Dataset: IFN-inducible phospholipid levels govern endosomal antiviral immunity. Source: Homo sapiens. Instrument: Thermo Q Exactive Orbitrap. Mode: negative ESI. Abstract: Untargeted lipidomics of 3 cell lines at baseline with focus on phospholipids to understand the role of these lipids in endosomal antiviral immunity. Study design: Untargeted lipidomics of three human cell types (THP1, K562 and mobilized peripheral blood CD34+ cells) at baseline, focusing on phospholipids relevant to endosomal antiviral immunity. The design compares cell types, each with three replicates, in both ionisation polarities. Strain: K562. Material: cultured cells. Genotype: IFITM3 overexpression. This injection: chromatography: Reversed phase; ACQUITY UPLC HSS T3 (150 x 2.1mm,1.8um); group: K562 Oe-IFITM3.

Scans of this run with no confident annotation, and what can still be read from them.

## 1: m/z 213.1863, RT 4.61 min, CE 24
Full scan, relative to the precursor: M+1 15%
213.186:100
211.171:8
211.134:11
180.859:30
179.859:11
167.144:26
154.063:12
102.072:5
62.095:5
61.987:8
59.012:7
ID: Ion formula probably C13H25O2-.

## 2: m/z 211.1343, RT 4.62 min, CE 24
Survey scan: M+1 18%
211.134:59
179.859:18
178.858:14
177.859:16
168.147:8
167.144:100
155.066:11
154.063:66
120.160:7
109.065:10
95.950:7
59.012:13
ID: C12H19O3-; most likely C12H20O3 as [M-H]-. No structure assigned. A better scan would help confirm this.
Candidates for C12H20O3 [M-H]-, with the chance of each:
- 2-tert-butyl-5,5-dimethyl-4-oxohex-2-enoic acid, CC(C)(C)C(=O)C=C(C(=O)O)C(C)(C)C: 0.05
- 3,3-bis(2-methylpropyl)oxolane-2,5-dione, CC(C)CC1(CC(C)C)CC(=O)OC1=O: 0.05
- 3,5-ditert-butyl-5-hydroxyfuran-2-one, CC(C)(C)C1=CC(O)(C(C)(C)C)OC1=O: 0.05
- 3,4-ditert-butyloxolane-2,5-dione, CC(C)(C)C1C(=O)OC(=O)C1C(C)(C)C: 0.03
- not listed: 0.82

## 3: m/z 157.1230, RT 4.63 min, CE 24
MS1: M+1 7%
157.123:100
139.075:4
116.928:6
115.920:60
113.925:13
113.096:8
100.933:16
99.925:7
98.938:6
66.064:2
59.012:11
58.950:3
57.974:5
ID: Ion formula probably C9H17O2-.

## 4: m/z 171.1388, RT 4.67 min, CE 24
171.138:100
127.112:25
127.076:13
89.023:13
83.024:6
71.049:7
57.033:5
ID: Main product ions: 127.112 C8H15O-, 127.076 C7H11O2-. C10H19O2-; most likely C10H20O2 as [M-H]-. No structure assigned. The spectrum may be mixed.
Candidates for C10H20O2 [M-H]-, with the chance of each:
- 2-ethyl-4,4-dimethylhexanoic acid, CCC(CC(C)(C)CC)C(=O)O: 0.08
- 4-methyl-2-(propan-2-yl)hexanoic acid, CCC(C)CC(C(=O)O)C(C)C: 0.05
- 3,4-dimethyl-2-propan-2-ylpentanoic acid, CC(C)C(C)C(C(=O)O)C(C)C: 0.03
- not listed: 0.84

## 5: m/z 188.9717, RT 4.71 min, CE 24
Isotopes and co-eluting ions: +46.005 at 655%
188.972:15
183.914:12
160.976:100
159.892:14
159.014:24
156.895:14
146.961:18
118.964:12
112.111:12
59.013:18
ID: Precursor loses CO to 160.976, C2H2O to 146.961.

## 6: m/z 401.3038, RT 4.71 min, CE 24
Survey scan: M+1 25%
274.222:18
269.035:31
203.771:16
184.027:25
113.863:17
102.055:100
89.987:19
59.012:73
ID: No confident match or formula.

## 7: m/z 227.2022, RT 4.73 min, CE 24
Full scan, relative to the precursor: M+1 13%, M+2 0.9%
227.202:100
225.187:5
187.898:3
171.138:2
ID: C14H27O2-; most likely C14H28O2 as [M-H]-. No structure assigned.

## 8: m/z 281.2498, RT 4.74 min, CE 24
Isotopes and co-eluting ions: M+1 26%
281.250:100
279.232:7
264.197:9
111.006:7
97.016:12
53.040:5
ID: Ion formula probably C18H33O2-. A better scan would help confirm this.

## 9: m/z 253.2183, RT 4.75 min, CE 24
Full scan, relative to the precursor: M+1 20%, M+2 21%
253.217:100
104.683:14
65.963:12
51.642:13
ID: Ion formula probably C16H29O2-. A better scan would help confirm this.

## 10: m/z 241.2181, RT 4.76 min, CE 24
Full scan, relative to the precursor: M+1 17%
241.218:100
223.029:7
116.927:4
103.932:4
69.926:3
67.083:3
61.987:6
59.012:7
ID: Ion formula probably C15H29O2-. A better scan would help confirm this.

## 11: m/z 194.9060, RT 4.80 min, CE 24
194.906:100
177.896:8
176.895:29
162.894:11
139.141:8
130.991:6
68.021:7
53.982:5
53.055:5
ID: Likely inorganic or metal-containing ion.

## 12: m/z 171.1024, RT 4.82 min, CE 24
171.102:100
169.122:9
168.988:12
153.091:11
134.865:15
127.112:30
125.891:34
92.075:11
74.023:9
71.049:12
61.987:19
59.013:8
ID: Ion formula probably C9H15O3-. A better scan would help confirm this. The spectrum may be mixed.

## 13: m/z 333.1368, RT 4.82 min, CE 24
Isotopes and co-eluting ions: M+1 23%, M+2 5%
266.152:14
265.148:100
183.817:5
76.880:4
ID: Likely Dodecyl sulfate, CCCCCCCCCCCCOS(=O)(=O)O or a close isomer (C12H26O4S, [M-H+HCOONa]-). Likely class: Organic sulfuric acids and derivatives. This ion alone may not settle the call.

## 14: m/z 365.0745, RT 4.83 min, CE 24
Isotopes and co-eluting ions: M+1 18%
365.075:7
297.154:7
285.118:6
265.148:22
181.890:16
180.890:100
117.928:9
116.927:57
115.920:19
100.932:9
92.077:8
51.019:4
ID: Likely inorganic or metal-containing ion.

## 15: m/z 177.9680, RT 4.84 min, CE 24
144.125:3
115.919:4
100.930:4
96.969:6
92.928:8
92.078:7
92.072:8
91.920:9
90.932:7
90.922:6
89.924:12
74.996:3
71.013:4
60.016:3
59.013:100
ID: Likely inorganic or metal-containing ion.
